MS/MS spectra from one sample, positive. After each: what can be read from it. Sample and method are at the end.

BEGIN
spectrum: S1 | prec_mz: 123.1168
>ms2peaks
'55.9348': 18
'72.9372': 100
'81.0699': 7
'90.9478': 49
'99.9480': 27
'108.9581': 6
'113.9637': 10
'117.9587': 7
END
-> Best ion formula, uncertain: C9H15+. This spectrum alone may not be enough to confirm it. Much of the strong signal is not assigned to this ion.

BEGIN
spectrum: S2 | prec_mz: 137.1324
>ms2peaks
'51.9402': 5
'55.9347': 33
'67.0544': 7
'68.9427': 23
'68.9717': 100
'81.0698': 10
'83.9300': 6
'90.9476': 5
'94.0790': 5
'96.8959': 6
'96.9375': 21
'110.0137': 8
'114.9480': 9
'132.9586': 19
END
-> Best ion formula, uncertain: C10H17+. Much of the strong signal is not assigned to this ion.

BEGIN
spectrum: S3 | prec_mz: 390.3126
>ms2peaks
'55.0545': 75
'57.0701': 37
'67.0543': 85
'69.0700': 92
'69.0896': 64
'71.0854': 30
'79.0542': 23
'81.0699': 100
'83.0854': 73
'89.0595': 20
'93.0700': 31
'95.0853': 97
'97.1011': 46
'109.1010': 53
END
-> Small ions: 109.1010 C8H13+, 97.1011 C7H13+, 95.0853 C7H11+, 93.0700 C7H9+, 89.0595 C4H9O2+, 83.0854 C6H11+, 81.0699 C6H9+, 79.0542 C6H7+, 71.0854 C5H11+, 69.0700 C5H9+, 67.0543 C5H7+, 57.0701 C4H9+, 55.0545 C4H7+. Commonly read as 89.0595 (polyethylene glycol unit), though other structures fit. No formula scored well. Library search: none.
